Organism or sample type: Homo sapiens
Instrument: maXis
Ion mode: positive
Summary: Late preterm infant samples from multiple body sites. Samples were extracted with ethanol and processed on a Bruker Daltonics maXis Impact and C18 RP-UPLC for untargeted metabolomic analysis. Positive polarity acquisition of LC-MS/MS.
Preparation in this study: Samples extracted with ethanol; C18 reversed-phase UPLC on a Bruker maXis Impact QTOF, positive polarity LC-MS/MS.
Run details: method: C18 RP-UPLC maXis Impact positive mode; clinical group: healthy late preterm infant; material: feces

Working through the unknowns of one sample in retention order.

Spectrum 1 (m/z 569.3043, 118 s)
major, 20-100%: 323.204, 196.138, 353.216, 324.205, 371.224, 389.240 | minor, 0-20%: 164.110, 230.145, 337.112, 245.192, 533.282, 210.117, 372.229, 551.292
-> Precursor loses 2 H2O to 533.282, C6H12O6 to 389.240. Tentative formulas, best first: C25H50N2O8PS+ 0.12. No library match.

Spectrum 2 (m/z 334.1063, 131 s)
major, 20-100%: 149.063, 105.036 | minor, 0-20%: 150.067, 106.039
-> Tentative formulas, best first: C12H20N3O6S+ 0.19; C16H20N3OS2+ 0.10. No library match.

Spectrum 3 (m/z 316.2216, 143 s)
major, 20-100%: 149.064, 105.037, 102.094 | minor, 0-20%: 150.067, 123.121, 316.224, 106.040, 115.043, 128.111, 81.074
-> Best ion formula, uncertain: C15H30N3O4+. The call may need more than this one scan. Much of the strong signal is not assigned to this ion.

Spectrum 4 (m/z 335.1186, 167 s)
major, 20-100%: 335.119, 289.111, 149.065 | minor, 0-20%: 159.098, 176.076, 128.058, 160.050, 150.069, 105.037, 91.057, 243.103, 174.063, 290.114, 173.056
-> Precursor loses CH2O2 to 289.111. No formula scored well. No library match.

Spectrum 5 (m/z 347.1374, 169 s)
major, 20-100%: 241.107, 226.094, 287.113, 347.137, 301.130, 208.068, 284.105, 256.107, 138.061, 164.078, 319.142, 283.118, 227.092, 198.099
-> Precursor loses CO to 319.142, CH2O2 to 301.130, C2H4O2 to 287.113. Tentative formulas, best first: C12H25N2NaO6P+ 0.39. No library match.

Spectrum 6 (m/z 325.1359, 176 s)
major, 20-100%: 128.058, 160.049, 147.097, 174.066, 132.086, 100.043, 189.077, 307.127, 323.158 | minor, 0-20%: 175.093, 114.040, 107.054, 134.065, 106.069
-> Best ion formula, uncertain: C15H21N2O6+. Possibly formed in the source.
Peak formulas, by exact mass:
  307.127: C15H19N2O5+ (H2O lost)
  189.077: C8H13O5+ (C7H8N2O lost)

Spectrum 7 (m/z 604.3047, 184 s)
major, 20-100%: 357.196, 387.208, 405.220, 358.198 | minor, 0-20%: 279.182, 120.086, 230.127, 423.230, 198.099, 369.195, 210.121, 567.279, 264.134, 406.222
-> Best ion formula, uncertain: C26H46N5O9S+. Another ion of the same compound would help confirm this.
Peak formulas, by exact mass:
  264.134: C13H18N3O3+
  120.086: C5H14NS+

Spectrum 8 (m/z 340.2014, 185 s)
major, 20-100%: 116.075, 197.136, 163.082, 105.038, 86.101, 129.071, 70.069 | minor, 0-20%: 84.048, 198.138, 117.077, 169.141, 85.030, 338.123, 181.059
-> Best ion formula, uncertain: C15H26N5O4+. The call may need more than this one scan. Much of the strong signal is not assigned to this ion.
